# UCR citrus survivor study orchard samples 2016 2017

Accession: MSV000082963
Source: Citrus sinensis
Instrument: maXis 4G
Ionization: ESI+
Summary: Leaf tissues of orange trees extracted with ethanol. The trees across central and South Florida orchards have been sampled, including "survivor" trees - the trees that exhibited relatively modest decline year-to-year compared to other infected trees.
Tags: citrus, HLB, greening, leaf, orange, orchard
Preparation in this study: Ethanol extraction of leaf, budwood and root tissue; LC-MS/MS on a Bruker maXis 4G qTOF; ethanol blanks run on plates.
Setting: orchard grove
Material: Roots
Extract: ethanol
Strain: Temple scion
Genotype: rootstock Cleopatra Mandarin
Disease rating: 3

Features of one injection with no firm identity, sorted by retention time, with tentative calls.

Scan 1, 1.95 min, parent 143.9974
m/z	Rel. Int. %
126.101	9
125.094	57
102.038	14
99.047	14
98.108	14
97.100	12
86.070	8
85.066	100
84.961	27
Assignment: Formula: undetermined. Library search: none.

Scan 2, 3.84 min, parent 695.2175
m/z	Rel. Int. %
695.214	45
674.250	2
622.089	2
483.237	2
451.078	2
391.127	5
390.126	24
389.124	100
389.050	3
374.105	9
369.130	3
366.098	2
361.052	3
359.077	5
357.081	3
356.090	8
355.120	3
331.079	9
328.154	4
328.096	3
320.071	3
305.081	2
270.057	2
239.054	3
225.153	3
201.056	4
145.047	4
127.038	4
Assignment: Best ion formula, uncertain: C32H39O17+.
Possible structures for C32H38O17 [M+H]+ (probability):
- 0.07 COc1ccc(-c2oc3cc(OC)c(OC)c(OC)c3c(=O)c2OC2OC(COC(=O)CC(C)(O)CC(=O)O)C(O)C(O)C2O)cc1OC
- 0.03 COc1ccc(-c2oc3c(OC)c(OC)c(OC)c(OC)c3c(=O)c2OC2OC(COC(=O)CC(C)(O)CC(=O)O)C(O)C(O)C2O)cc1
- 0.90 none of these
Fragment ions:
- 695.214: C32H39O17+ (precursor)
- 389.124: C20H21O8+
- 359.077: C18H15O8+

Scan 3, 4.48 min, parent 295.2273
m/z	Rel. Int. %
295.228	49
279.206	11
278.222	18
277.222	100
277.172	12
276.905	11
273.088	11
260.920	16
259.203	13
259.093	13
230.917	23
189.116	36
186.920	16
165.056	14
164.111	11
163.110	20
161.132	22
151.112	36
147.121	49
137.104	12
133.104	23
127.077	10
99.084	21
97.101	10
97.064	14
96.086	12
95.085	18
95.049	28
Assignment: Composition C18H31O3+; not identified further. Much of the strong signal is not assigned to this ion.

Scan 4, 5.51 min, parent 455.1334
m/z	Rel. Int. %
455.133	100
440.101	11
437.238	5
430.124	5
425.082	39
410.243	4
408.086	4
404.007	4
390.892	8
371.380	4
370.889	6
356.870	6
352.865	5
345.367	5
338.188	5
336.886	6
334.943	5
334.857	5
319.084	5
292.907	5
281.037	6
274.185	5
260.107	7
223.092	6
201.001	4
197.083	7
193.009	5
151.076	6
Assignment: Best ion formula, uncertain: C22H24NaO9+. This scan alone may not settle the call.

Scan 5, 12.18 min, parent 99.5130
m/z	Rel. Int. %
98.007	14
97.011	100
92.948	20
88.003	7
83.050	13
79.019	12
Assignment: Formula: undetermined. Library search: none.
